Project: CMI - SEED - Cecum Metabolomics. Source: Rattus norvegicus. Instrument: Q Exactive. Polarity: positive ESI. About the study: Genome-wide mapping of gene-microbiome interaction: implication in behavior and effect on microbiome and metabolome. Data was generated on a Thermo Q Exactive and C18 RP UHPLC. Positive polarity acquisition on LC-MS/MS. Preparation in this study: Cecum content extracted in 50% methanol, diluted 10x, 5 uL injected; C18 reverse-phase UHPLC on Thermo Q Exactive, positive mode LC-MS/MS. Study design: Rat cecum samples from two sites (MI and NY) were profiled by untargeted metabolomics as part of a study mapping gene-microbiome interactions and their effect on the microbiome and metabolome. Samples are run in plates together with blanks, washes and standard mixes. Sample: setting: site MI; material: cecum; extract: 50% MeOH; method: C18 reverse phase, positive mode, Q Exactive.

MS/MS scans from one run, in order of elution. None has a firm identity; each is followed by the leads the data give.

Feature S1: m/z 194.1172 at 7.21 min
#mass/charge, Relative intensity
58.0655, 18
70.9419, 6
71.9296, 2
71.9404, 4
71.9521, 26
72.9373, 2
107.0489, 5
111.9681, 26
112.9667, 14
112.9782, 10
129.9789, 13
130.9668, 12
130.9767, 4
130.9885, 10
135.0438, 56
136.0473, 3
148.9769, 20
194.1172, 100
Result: Likely formula C11H16NO2 ([M]+, ion C11H16NO2+).

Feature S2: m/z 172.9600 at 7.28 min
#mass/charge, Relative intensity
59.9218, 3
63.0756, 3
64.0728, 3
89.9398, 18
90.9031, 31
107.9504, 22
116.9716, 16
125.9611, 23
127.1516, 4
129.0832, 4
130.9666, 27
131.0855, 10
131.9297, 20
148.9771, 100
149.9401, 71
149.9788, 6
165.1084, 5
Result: Reads as inorganic or metal-containing ion.

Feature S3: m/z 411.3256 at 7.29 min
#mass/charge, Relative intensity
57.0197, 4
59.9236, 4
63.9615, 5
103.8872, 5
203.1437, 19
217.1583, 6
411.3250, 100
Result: Best ion formula, uncertain: C28H43O2+.
Fragment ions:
  411.3250 = precursor
  217.1583 = C15H21O+
  203.1437 = C14H19O+
Candidates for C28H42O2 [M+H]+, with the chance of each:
  COC1CC2C3Cc4oc(CCC(C)C)c(C)c4C3(C)CCC2C2(C)CCC3CC312: 0.11
  other: 0.89
